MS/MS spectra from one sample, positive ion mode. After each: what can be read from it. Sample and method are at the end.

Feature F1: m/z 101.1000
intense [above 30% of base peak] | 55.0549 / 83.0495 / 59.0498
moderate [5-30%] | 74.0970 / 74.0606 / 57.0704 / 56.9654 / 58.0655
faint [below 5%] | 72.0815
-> Unknown. Eluted at 6.4 min.

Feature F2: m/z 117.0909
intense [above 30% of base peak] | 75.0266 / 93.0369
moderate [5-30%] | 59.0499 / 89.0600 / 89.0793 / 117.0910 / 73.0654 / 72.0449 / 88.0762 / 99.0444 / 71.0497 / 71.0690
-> Likely formula C6H12O2 ([M+H]+, ion C6H13O2+). Some main peaks are unassigned, so the spectrum may be mixed. Eluted at 6.4 min.

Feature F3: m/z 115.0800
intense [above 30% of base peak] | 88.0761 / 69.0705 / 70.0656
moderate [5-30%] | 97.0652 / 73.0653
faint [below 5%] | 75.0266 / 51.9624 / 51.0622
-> No annotation. Eluted at 6.4 min.

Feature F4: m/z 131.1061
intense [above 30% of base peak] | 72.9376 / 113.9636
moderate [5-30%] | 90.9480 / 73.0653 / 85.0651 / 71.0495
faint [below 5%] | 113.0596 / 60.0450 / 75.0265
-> Likely formula C7H14O2 ([M+H]+, ion C7H15O2+). Some main peaks are unassigned, so the spectrum may be mixed. Eluted at 6.5 min.

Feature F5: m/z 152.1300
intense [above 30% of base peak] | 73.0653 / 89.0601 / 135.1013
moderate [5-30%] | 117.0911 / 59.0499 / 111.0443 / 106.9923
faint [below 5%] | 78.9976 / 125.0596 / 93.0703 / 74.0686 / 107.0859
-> Not annotated. Eluted at 6.5 min.

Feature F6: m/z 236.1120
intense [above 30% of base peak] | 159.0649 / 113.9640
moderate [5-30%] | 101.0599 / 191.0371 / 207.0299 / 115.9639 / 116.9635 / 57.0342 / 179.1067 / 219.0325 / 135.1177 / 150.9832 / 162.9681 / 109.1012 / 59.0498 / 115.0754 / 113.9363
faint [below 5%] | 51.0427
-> [M+NH4]+ of C9H14O6; best candidate, uncertain: triacetin, CC(=O)OCC(COC(C)=O)OC(C)=O. (p = 0.56). Eluted at 6.5 min.
Chance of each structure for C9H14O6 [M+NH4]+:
- triacetin, CC(=O)OCC(COC(C)=O)OC(C)=O: 56%
- 1,1-diacetyloxypropan-2-yl acetate, CC(=O)OC(C)C(OC(C)=O)OC(C)=O: 8%
- something else: 36%
Fragment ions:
- 57.0342 C3H5O+
- 59.0498 C3H7O+
- 101.0599 C5H9O2+
- 109.1012 C8H13+
- 115.0754 C6H11O2+
- 159.0649 C7H11O4+ loss of C2H7NO2

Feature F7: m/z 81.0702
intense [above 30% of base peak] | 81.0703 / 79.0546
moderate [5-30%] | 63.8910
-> Ion formula probably C6H9+. May be an in-source fragment. Eluted at 6.5 min.

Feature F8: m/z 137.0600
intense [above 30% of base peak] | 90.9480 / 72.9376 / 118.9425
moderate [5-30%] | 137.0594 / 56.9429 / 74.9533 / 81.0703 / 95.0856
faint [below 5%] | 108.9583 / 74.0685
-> Likely inorganic or metal-containing ion. (p = 0.80). Eluted at 6.5 min.

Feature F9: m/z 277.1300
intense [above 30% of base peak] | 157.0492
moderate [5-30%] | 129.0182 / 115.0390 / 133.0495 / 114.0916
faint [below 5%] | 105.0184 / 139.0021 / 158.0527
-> Small ions: 115.0390 C5H7O3+, 114.0916 C6H12NO+. Eluted at 6.5 min.

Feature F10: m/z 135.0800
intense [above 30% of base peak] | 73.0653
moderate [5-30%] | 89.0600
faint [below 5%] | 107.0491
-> The ion is C9H11O+. Eluted at 6.5 min.

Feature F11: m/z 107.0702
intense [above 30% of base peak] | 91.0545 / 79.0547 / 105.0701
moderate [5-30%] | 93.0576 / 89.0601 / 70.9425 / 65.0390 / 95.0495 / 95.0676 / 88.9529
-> The ion is C4H11O3+. A better scan would help confirm this. Some main peaks are unassigned, so the spectrum may be mixed. Eluted at 6.5 min.

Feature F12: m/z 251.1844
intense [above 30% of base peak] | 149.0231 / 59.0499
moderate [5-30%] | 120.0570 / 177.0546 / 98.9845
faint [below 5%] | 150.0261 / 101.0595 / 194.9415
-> Ion formula probably C12H27O5+. The call may need more than this one scan. Some main peaks are unassigned, so the spectrum may be mixed. Eluted at 6.5 min.

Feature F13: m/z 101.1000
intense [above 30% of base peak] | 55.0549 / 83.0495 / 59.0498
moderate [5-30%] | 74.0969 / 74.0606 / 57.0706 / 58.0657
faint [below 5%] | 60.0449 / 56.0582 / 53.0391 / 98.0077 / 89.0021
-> No annotation. Eluted at 6.6 min.

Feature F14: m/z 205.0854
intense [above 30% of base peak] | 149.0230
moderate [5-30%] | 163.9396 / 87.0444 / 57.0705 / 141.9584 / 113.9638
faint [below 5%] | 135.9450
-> The ion is C12H13O3+. A better scan would help confirm this. (p = 0.95). Eluted at 6.6 min.
Chance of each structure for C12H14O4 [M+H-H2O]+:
- Diethyl phthalate, CCOC(=O)c1ccccc1C(=O)OCC: 20%
- Monobutyl phthalate, CCCCOC(=O)c1ccccc1C(=O)O: 10%
- something else: 70%
Fragment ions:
- 57.0705 C4H9+
- 87.0444 C4H7O2+
- 149.0230 C8H5O3+ loss of C4H8

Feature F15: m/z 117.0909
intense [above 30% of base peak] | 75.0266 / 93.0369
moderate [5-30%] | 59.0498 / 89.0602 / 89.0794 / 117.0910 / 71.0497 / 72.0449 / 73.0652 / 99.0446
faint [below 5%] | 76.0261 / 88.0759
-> Likely formula C6H12O2 ([M+H]+, ion C6H13O2+). Some main peaks are unassigned, so the spectrum may be mixed. Eluted at 6.6 min.

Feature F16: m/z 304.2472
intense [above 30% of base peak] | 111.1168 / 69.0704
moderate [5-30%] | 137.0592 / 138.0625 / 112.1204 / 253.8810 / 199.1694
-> Likely 2,2,4-Trimethyl-1,3-pentadienol diisobutyrate, CC(C)C(=O)OCC(C)(C)C(OC(=O)C(C)C)C(C)C (C16H30O4, [M+NH4]+). (p = 0.89). Eluted at 6.6 min.
Chance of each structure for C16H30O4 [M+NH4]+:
- 2,2,4-Trimethyl-1,3-pentadienol diisobutyrate, CC(C)C(=O)OCC(C)(C)C(OC(=O)C(C)C)C(C)C: 89%
- something else: 11%
Fragment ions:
- 69.0704 C5H9+
- 111.1168 C8H15+
- 137.0592 C8H9O2+
- 199.1694 C12H23O2+

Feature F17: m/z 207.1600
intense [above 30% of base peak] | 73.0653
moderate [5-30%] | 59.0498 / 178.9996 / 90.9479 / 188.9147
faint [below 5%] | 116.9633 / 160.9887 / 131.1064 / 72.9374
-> Ion formula probably C10H23O4+. A better scan would help confirm this. (p = 0.70). Eluted at 6.6 min.
Chance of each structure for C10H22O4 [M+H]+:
- COCC(C)OCC(C)OCC(C)O: 27%
- 2-[2-(2-methoxypropoxy)propoxy]propan-1-ol, COC(C)COC(C)COC(C)CO: 5%
- something else: 68%
Fragment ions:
- 59.0498 C3H7O+
- 73.0653 C4H9O+
- 131.1064 C7H15O2+ loss of C3H8O2

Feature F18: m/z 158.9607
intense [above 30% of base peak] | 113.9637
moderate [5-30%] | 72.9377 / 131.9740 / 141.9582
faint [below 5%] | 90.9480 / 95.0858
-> Likely inorganic or metal-containing ion. (p = 0.80). Eluted at 6.6 min.

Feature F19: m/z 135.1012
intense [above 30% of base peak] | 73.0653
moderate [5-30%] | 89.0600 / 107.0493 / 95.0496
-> Likely 2-(2-Ethoxyethoxy)ethanol, CCOCCOCCO (C6H14O3, [M+H]+). (p = 0.80). Eluted at 6.6 min.
Chance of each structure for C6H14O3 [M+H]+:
- 2-(2-Ethoxyethoxy)ethanol, CCOCCOCCO: 80%
- something else: 20%
Fragment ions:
- 73.0653 C4H9O+ from *CCOCC
- 89.0600 C4H9O2+ loss of C2H6O

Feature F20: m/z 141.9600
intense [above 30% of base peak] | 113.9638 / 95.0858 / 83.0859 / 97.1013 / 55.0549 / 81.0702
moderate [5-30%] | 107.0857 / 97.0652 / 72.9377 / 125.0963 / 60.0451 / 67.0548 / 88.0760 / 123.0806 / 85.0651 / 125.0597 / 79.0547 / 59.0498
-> No confident match or formula. Eluted at 6.7 min.

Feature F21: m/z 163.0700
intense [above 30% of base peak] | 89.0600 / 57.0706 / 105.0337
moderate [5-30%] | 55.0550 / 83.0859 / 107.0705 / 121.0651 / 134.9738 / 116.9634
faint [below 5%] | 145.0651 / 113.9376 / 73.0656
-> Ion formula probably C5H11N2O4+. The call may need more than this one scan. (p = 0.53). Eluted at 6.7 min.
Chance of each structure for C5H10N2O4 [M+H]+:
- Serylglycine, NC(CO)C(=O)NCC(=O)O: 33%
- something else: 67%
Fragment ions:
- 55.0550 C4H7+
- 57.0706 C4H9+
- 89.0600 C4H9O2+ loss of CH2N2O2
- 107.0705 C4H11O3+ loss of CN2O

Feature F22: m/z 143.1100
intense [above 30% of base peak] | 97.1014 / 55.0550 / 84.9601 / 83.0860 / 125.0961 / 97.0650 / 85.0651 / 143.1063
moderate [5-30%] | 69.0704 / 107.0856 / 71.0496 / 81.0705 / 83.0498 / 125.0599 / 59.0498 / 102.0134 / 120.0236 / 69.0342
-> Unassigned. Eluted at 6.7 min.

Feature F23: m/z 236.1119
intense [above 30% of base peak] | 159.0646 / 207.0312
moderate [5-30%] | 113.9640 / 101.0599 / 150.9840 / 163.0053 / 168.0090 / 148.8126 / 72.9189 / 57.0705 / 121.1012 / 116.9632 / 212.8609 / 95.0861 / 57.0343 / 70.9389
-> [M+NH4]+ of C9H14O6; best candidate, uncertain: triacetin, CC(=O)OCC(COC(C)=O)OC(C)=O. (p = 0.56). Eluted at 6.7 min.
Chance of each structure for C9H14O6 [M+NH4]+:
- triacetin, CC(=O)OCC(COC(C)=O)OC(C)=O: 56%
- 1,1-diacetyloxypropan-2-yl acetate, CC(=O)OC(C)C(OC(C)=O)OC(C)=O: 8%
- something else: 36%
Fragment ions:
- 57.0343 C3H5O+
- 57.0705 C4H9+
- 95.0861 C7H11+
- 101.0599 C5H9O2+
- 159.0646 C7H11O4+ loss of C2H7NO2

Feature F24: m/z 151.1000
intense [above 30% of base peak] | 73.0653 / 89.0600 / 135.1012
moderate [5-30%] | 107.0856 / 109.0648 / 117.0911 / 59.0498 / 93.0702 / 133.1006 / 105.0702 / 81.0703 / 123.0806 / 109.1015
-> Small ions: 123.0806 C8H11O+, 109.1015 C8H13+, 107.0856 C8H11+, 105.0702 C8H9+, 93.0702 C7H9+, 81.0703 C6H9+. Eluted at 6.7 min.

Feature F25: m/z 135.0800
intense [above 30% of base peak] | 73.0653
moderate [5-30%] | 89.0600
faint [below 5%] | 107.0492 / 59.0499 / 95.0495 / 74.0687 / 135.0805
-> The ion is C9H11O+. Eluted at 6.7 min.

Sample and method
Listed for the study as a whole: Bacteria, Fungi
Acquired on: Q Exactive Plus
Setting: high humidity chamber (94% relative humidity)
Material: building material coupon swab
Data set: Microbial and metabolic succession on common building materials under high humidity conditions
Tags: metabolomics, built environment
Accession: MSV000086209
